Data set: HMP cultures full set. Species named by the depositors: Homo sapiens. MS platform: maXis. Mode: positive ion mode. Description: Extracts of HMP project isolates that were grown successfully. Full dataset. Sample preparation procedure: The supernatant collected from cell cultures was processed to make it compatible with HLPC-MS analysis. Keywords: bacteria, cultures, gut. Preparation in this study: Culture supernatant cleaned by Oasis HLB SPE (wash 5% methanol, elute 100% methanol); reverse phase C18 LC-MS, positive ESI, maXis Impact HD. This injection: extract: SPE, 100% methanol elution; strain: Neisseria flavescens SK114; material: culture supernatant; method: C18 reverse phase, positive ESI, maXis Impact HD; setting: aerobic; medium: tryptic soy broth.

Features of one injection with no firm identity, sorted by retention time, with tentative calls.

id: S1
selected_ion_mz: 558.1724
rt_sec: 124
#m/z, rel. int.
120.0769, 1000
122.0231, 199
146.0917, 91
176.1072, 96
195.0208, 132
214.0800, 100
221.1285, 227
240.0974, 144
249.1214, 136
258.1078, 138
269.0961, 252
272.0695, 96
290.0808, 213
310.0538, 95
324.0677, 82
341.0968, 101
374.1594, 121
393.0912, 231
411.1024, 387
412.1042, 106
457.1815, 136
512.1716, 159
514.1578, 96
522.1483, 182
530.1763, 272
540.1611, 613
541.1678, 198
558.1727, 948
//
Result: Losses from the precursor: H2O to 540.1611, CO to 530.1763, 2 H2O to 522.1483. Formula candidates: C29H29NNaO9+, score 0.58; C24H33NO12P+, score 0.37. Top candidate: [M+Na]+ of C29H29NO9. If C29H29NNaO9+: fragment formulas: 540.1611 C29H27NNaO8+, 530.1763 C28H29NNaO8+, 411.1024 C20H20NaO8+, 393.0912 C20H18NaO7+, 374.1594 C20H24NO6+, 324.0677 C12H15NNaO8+, 290.0808 C18H12NO3+, 269.0961 C20H13O+, 258.1078 C13H17NNaO3+, 240.0974 C13H15NNaO2+, 176.1072 C11H14NO+, 122.0231 C6H4NO2+, 120.0769 C6H11NNa+. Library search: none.

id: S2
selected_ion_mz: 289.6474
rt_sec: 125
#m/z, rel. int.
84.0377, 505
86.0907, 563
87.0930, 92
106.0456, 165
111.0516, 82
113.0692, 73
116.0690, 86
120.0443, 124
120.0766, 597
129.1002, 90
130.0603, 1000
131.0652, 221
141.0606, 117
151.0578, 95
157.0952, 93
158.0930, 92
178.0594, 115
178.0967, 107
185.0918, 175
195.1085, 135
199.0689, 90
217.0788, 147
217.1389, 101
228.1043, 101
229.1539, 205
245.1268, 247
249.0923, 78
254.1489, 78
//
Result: Formula: undetermined. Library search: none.

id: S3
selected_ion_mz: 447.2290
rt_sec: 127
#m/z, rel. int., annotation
84.0740, 32, 
86.0897, 354, 
104.0472, 266, 
110.0667, 86, 
120.0763, 41, C3H10N3O2+
130.0457, 23, 
147.0735, 40, 
148.0565, 25, 
181.0957, 80, C9H13N2O2+
183.1475, 223, C10H19N2O+
201.1045, 217, C9H17N2OS+
203.0980, 28, 
211.1428, 238, C11H19N2O2+
219.1320, 115, C9H19N2O4+
229.0999, 346, 
230.1054, 40, 
247.1111, 25, C10H19N2O3S+
298.1747, 26, C14H24N3O4+
314.1866, 35, 
316.1877, 601, 
317.1908, 68, 
342.1857, 473, C16H28N3O3S+
343.1914, 83, 
344.1841, 32, C12H30N3O6S+
379.6863, 43, 
420.2225, 28, 
429.2165, 41, C19H33N4O5S+
447.2290, 1000, C19H35N4O6S+ precursor
//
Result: Tentative composition C19H35N4O6S+.

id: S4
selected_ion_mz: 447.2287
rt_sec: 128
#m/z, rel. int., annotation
84.0743, 109, 
86.0895, 296, 
104.0478, 316, 
110.0664, 220, 
129.0981, 102, 
181.0960, 100, C9H13N2O2+
183.1474, 237, C10H19N2O+
201.1040, 258, C9H17N2OS+
211.1426, 171, C11H19N2O2+
219.1350, 146, C9H19N2O4+
229.0994, 404, 
230.1375, 136, C11H20NO4+
247.1135, 88, 
261.1233, 69, 
315.1535, 69, 
316.1862, 596, C14H26N3O5+
317.1868, 110, 
342.1870, 441, 
343.1884, 79, 
366.2025, 287, 
378.2021, 175, 
378.8712, 68, 
379.6874, 139, 
396.2171, 205, 
419.7226, 152, 
420.2233, 92, 
432.2349, 109, 
447.2292, 1000, C19H35N4O6S+ precursor
//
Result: Tentative composition C19H35N4O6S+.

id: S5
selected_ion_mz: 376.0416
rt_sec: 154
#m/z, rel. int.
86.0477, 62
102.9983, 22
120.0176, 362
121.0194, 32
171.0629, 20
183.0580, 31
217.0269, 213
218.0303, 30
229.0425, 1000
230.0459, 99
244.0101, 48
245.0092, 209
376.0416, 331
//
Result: Formula candidates: C16H14N3O4S2+, score 0.51. Top candidate: [M+H]+ of C16H13N3O4S2. If C16H14N3O4S2+: fragments: 245.0092 C13H9OS2+, 244.0101 C9H10NO3S2+, 229.0425 C12H9N2OS+. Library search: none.

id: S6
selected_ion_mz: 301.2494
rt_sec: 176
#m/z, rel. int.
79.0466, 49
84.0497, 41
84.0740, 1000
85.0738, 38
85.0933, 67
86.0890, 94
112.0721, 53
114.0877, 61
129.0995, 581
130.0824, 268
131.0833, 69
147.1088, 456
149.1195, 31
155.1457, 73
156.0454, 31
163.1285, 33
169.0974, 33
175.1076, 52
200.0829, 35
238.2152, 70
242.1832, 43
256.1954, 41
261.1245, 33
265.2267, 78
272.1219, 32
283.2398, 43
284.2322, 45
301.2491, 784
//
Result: Likely formula C16H32N2O3 ([M+H]+, ion C16H33N2O3+). Much of the strong signal is not assigned to this ion.

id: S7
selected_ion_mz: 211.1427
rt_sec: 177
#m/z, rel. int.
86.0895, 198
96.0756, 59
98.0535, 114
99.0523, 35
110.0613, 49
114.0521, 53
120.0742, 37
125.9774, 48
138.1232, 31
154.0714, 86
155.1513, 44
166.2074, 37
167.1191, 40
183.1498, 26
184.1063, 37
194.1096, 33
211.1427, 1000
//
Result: Composition C11H19N2O2+; not identified further. A better scan would help confirm this.

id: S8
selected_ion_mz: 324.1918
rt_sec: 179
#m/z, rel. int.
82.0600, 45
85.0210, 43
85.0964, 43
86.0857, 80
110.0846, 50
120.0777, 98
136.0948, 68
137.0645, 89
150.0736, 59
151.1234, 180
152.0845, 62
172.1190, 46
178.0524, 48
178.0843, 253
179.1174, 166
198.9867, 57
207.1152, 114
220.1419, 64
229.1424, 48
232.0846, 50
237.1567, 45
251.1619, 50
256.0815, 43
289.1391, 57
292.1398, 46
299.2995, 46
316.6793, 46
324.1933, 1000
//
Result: Composition C16H26N3O4+; not identified further. A better scan would help confirm this.
